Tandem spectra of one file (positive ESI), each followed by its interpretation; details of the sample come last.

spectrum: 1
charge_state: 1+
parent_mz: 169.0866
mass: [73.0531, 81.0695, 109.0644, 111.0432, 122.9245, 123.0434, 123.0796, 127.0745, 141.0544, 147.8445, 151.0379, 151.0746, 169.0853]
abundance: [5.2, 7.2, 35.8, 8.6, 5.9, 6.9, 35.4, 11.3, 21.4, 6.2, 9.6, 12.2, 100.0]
Neutral losses: C2H4 to 141.0544, C2H4O2 to 109.0644. Low-mass fragments fit 141.0544 C7H9O3+, 127.0745 C7H11O2+, 123.0796 C8H11O+, 123.0434 C7H7O2+, 111.0432 C6H7O2+, 109.0644 C7H9O+, 81.0695 C6H9+. No formula scored well. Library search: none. Retention 2 s.

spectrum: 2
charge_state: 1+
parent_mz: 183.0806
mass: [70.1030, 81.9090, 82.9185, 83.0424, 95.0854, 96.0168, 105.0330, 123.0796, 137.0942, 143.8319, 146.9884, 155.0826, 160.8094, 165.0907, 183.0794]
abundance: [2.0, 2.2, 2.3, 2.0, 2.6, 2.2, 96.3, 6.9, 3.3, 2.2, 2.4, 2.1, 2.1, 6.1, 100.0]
Likely Benzophenone, O=C(c1ccccc1)c1ccccc1 (C13H10O, [M+H]+). Likely class: Benzene and substituted derivatives. Retention 6 s.
Assigned peaks: m/z 105.0330 C7H5O+ benzoyl; m/z 183.0794 C13H11O+ (precursor)
Possible structures for C13H10O [M+H]+ (probability): 0.84 Benzophenone, O=C(c1ccccc1)c1ccccc1; 0.16 not listed

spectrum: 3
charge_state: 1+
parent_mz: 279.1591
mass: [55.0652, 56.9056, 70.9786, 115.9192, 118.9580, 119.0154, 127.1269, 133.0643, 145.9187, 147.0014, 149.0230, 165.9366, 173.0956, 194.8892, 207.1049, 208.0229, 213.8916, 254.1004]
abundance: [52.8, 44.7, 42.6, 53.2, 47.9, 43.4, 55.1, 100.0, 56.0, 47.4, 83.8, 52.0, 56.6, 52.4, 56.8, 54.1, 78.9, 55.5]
The ion is C16H23O4+. A better scan would help confirm this. Retention 8 s.

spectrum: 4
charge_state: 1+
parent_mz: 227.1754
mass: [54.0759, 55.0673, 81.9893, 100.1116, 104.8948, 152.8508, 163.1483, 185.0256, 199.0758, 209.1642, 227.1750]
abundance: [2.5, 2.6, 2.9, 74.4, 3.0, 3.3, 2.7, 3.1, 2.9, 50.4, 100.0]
Tentatively 1,8-diazacyclotetradecane-2,7-dione, O=C1CCCCC(=O)NCCCCCCN1 (C12H22N2O2, [M+H]+). Retention 18 s.
Assigned peaks: m/z 100.1116 C6H14N+; m/z 209.1642 C12H21N2O+ (H2O lost); m/z 227.1750 C12H23N2O2+ (precursor)
Possible structures for C12H22N2O2 [M+H]+ (probability): 0.62 1,8-diazacyclotetradecane-2,7-dione, O=C1CCCCC(=O)NCCCCCCN1; 0.38 not listed

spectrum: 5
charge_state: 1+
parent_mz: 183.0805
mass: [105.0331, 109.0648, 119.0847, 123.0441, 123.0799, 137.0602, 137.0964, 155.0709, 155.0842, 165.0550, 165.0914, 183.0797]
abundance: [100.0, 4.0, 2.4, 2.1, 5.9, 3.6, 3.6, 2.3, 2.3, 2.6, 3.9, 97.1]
Likely Benzophenone, O=C(c1ccccc1)c1ccccc1 (C13H10O, [M+H]+). Retention 18 s.
Assigned peaks: m/z 105.0331 C7H5O+ benzoyl; m/z 183.0797 C13H11O+ (precursor)
Possible structures for C13H10O [M+H]+ (probability): 0.86 Benzophenone, O=C(c1ccccc1)c1ccccc1; 0.14 not listed

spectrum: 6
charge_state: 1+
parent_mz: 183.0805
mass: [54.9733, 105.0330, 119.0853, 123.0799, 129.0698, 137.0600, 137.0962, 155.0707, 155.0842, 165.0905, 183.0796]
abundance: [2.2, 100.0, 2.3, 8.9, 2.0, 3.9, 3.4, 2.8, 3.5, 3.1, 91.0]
Likely Benzophenone, O=C(c1ccccc1)c1ccccc1 (C13H10O, [M+H]+). Likely class: Benzene and substituted derivatives. Retention 19 s.
Assigned peaks: m/z 105.0330 C7H5O+ benzoyl; m/z 183.0796 C13H11O+ (precursor)
Possible structures for C13H10O [M+H]+ (probability): 0.85 Benzophenone, O=C(c1ccccc1)c1ccccc1; 0.15 not listed

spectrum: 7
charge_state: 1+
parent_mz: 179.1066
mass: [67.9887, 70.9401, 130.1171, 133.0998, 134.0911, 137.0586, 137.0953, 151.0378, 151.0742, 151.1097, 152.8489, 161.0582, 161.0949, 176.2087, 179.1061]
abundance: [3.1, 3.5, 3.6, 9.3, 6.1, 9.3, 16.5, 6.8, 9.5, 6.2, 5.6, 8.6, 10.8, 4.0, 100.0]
Ion formula probably C11H15O2+. Retention 22 s.
Assigned peaks: m/z 67.9887 C3O2+•; m/z 133.0998 C10H13+ (CH2O2 lost); m/z 137.0586 C8H9O2+ (C3H6 lost); m/z 137.0953 C9H13O+ (C2H2O lost); m/z 151.0742 C9H11O2+ (C2H4 lost); m/z 161.0949 C11H13O+ (H2O lost); m/z 179.1061 C11H15O2+ (precursor)
Possible structures for C11H14O2 [M+H]+ (probability): 0.25 CC12CCC(=O)C=C1CCCC2=O; 0.06 2-methyl-3,4-bis[(Z)-prop-1-enyl]-2H-furan-5-one, CC=CC1=C(C=CC)C(C)OC1=O; 0.69 not listed

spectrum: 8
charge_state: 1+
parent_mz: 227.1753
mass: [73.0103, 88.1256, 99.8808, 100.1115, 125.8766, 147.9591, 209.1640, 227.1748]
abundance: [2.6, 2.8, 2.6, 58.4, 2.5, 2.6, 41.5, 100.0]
Ion formula probably C12H23N2O2+. Retention 22 s.
Assigned peaks: m/z 100.1115 C6H14N+; m/z 209.1640 C12H21N2O+ (H2O lost); m/z 227.1748 C12H23N2O2+ (precursor)

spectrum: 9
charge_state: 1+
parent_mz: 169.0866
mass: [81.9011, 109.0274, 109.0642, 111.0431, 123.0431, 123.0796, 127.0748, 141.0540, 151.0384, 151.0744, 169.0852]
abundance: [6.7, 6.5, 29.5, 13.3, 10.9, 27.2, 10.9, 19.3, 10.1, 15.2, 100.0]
Neutral losses: C2H4 to 141.0540, C2H2O to 127.0748. Low-mass fragments fit 141.0540 C7H9O3+, 127.0748 C7H11O2+, 123.0796 C8H11O+, 123.0431 C7H7O2+, 111.0431 C6H7O2+, 109.0642 C7H9O+. No formula scored well. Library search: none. Retention 28 s.

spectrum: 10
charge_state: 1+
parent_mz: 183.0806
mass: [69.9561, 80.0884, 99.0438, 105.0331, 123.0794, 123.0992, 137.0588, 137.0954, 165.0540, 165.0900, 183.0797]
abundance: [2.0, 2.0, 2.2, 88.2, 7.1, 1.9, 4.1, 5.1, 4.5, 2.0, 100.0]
Likely Benzophenone, O=C(c1ccccc1)c1ccccc1 (C13H10O, [M+H]+). Likely class: Benzene and substituted derivatives. Retention 32 s.
Assigned peaks: m/z 105.0331 C7H5O+ benzoyl; m/z 183.0797 C13H11O+ (precursor)
Possible structures for C13H10O [M+H]+ (probability): 0.86 Benzophenone, O=C(c1ccccc1)c1ccccc1; 0.14 not listed

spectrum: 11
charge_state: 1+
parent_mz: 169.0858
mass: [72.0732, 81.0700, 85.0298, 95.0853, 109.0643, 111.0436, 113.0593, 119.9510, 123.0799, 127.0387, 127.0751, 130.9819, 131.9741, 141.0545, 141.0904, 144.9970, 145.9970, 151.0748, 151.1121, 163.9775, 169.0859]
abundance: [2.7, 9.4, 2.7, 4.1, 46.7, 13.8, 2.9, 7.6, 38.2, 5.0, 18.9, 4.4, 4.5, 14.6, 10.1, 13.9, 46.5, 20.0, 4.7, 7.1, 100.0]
Ion C9H13O3+, likely [M+H]+ of C9H12O3; structure open. Retention 42 s.
Assigned peaks: m/z 81.0700 C6H9+ (C3H4O3 lost); m/z 95.0853 C7H11+ (C2H2O3 lost); m/z 109.0643 C7H9O+ (C2H4O2 lost); m/z 111.0436 C6H7O2+ (C3H6O lost); m/z 113.0593 C6H9O2+ (C3H4O lost); m/z 123.0799 C8H11O+ (CH2O2 lost); m/z 127.0387 C6H7O3+ (C3H6 lost); m/z 127.0751 C7H11O2+ (C2H2O lost); m/z 141.0545 C7H9O3+ (C2H4 lost); m/z 141.0904 C8H13O2+ (CO lost); m/z 151.0748 C9H11O2+ (H2O lost); m/z 169.0859 C9H13O3+ (precursor)

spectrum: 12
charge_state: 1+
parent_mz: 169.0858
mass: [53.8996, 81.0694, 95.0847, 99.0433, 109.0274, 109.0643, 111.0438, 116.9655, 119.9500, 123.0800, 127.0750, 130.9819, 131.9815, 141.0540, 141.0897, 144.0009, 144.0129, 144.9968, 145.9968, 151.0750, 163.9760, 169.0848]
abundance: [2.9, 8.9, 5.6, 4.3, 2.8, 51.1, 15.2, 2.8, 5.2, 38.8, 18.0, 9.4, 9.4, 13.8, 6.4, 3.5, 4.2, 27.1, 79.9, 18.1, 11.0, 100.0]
Ion C9H13O3+, likely [M+H]+ of C9H12O3; structure open. Retention 44 s.
Assigned peaks: m/z 81.0694 C6H9+ (C3H4O3 lost); m/z 95.0847 C7H11+ (C2H2O3 lost); m/z 99.0433 C5H7O2+ (C4H6O lost); m/z 109.0643 C7H9O+ (C2H4O2 lost); m/z 111.0438 C6H7O2+ (C3H6O lost); m/z 123.0800 C8H11O+ (CH2O2 lost); m/z 127.0750 C7H11O2+ (C2H2O lost); m/z 141.0540 C7H9O3+ (C2H4 lost); m/z 141.0897 C8H13O2+ (CO lost); m/z 151.0750 C9H11O2+ (H2O lost); m/z 169.0848 C9H13O3+ (precursor)

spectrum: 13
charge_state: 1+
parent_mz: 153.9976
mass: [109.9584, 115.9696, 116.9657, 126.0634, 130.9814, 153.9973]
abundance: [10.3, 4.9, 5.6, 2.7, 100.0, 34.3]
Likely inorganic or metal-containing ion. Retention 47 s.

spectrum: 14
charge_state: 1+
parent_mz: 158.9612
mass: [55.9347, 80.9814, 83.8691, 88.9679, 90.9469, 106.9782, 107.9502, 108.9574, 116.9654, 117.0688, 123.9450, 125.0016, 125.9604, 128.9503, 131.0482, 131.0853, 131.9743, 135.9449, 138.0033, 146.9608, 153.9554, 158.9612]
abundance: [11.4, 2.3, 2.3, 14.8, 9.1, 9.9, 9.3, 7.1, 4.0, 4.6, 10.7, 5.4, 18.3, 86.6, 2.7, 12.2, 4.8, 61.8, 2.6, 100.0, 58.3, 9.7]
Likely inorganic or metal-containing ion. Retention 49 s.

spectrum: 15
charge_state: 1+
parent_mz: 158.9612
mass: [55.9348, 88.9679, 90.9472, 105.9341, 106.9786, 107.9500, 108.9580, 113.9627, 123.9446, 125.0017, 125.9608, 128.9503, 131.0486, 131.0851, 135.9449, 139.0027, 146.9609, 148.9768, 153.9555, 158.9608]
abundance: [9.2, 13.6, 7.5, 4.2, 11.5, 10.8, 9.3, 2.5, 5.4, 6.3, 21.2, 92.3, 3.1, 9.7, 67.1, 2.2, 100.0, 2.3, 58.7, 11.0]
Likely inorganic or metal-containing ion. Retention 51 s.

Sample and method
Acquired on: LTQ Orbitrap Elite
Sample metadata: run type: standard; material: sea spray aerosol on filter
Title: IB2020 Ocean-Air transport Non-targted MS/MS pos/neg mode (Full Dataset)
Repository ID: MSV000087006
